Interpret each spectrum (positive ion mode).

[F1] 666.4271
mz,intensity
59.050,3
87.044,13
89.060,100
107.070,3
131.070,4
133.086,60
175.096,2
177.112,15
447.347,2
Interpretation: C29H64NO15+; most likely C29H60O15 as [M+NH4]+. No structure assigned. Retention time: 2.7 min.
Peaks:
- m/z 177.112 C8H17O4+
- m/z 133.086 C6H13O3+
- m/z 89.060 C4H9O2+
- m/z 87.044 C4H7O2+
Structure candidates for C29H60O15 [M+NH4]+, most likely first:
- COCCOCCOCCOCCOCCOCCOCCOCCOCCOCCOCCOCCOCCOCCO 0.16
- OCCOCCOCCOCCOCCOCCOCCCOCCOCCOCCOCCOCCOCCOCCO (in silico) 0.06
- other 0.78

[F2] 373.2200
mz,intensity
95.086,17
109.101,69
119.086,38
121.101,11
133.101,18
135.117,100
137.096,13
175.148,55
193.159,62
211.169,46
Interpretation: C19H33O7+; most likely C19H32O7 as [M+H]+. No structure assigned. Retention time: 2.7 min.
Peaks:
- m/z 211.169 C13H23O2+
- m/z 193.159 C13H21O+
- m/z 175.148 C13H19+
- m/z 137.096 C9H13O+
- m/z 135.117 C10H15+
- m/z 133.101 C10H13+
- m/z 121.101 C9H13+
- m/z 119.086 C9H11+
- m/z 109.101 C8H13+
- m/z 95.086 C7H11+
Structure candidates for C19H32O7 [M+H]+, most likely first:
- CC1=CC(=O)CC(C)(C)C1CCC(C)OC1OC(CO)C(O)C(O)C1O 0.12
- other 0.88

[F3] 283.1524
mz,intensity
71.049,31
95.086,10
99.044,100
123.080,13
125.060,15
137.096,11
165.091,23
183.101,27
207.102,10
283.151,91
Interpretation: Formula candidates: C15H23O5+ 0.84. Under C15H23O5+: fragment formulas: 207.102 C12H15O3+, 183.101 C10H15O3+, 165.091 C10H13O2+, 137.096 C9H13O+, 125.060 C7H9O2+, 123.080 C8H11O+, 99.044 C5H7O2+, 95.086 C7H11+, 71.049 C4H7O+. Retention time: 2.7 min.

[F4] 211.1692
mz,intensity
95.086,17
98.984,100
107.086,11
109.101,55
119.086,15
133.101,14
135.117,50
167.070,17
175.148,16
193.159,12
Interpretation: C13H23O2+; most likely C13H22O2 as [M+H]+. No structure assigned. Retention time: 2.7 min.
Peaks:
- m/z 193.159 C13H21O+ loss of H2O
- m/z 175.148 C13H19+ loss of 2 H2O
- m/z 135.117 C10H15+ loss of C3H8O2
- m/z 133.101 C10H13+ loss of C3H10O2
- m/z 109.101 C8H13+
- m/z 107.086 C8H11+
- m/z 95.086 C7H11+

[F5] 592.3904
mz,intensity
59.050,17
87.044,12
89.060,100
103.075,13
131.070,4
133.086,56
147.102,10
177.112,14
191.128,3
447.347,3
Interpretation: C26H58NO13+; most likely C26H54O13 as [M+NH4]+. No structure assigned. Class: Organooxygen compounds. Retention time: 2.7 min.
Peaks:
- m/z 177.112 C8H17O4+
- m/z 147.102 C7H15O3+
- m/z 133.086 C6H13O3+
- m/z 103.075 C5H11O2+
- m/z 89.060 C4H9O2+
- m/z 87.044 C4H7O2+
- m/z 59.050 C3H7O+
Structure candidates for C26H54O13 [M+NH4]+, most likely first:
- CCOCCOCCOCCOCCOCCOCCOCCOCCOCCOCCOCCOCCO 0.43
- OCCOCCOCCOCCOCCOCCCCOCCOCCOCCOCCOCCOCCO 0.05
- other 0.52

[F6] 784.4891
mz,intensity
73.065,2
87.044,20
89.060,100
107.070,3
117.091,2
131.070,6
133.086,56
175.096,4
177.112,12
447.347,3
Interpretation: Likely HO-PEG17-OH, OCCOCCOCCOCCOCCOCCOCCOCCOCCOCCOCCOCCOCCOCCOCCOCCOCCO (C34H70O18, [M+NH4]+). Retention time: 2.7 min.
Peaks:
- m/z 177.112 C8H17O4+ (piece *CCOCCOCCOCCO)
- m/z 175.096 C8H15O4+
- m/z 133.086 C6H13O3+ (piece *CCOCCOCCO)
- m/z 131.070 C6H11O3+
- m/z 89.060 C4H9O2+ (piece *CCOCCO)
- m/z 87.044 C4H7O2+
Structure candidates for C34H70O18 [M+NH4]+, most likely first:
- HO-PEG17-OH, OCCOCCOCCOCCOCCOCCOCCOCCOCCOCCOCCOCCOCCOCCOCCOCCOCCO 0.87
- other 0.13

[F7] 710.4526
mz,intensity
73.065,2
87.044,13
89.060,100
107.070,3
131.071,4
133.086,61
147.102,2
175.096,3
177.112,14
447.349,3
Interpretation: C31H68NO16+; most likely C31H64O16 as [M+NH4]+. No structure assigned. Retention time: 2.7 min.
Peaks:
- m/z 177.112 C8H17O4+
- m/z 133.086 C6H13O3+
- m/z 131.071 C6H11O3+
- m/z 89.060 C4H9O2+
- m/z 87.044 C4H7O2+
Structure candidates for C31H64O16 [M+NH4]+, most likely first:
- COCCOCCOCCOCCOCCOCCOCCOCCOCCOCCOCCOCCOCCOCCOCCO 0.15
- OCCOCCOCCOCCOCCOCCOCCCOCCOCCOCCOCCOCCOCCOCCOCCO (in silico) 0.03
- CC(COCCOCCOCCOCCOCCOCCOCCO)OCCOCCOCCOCCOCCOCCOCCO (in silico) 0.03
- OCCOCCOCCOCCOCCOCCOCCOCCCOCCOCCOCCOCCOCCOCCOCCO (in silico) 0.03
- other 0.76

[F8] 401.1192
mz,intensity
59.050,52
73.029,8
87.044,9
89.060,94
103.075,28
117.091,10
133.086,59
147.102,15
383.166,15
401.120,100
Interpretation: C19H22NaO8+; most likely C19H22O8 as [M+Na]+. No structure assigned. A better scan would help confirm this. Retention time: 2.8 min.
Peaks:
- m/z 401.120 C19H22NaO8+ (precursor)
- m/z 147.102 C7H15O3+
- m/z 133.086 C6H13O3+
- m/z 117.091 C6H13O2+
- m/z 103.075 C5H11O2+
- m/z 89.060 C4H9O2+
- m/z 87.044 C4H7O2+
- m/z 73.029 C3H5O2+
- m/z 59.050 C3H7O+

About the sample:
Organism: Homo sapiens
Acquired on: Q Exactive
Preparation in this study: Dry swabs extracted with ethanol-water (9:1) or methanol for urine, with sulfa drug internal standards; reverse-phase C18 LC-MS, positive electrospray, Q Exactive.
Extract: ethanol-water (9:1)
Material: anal region
Clinical group: healthy
Method: C18 positive ESI, Q Exactive
Study: Amerindians UrbanizationGradient
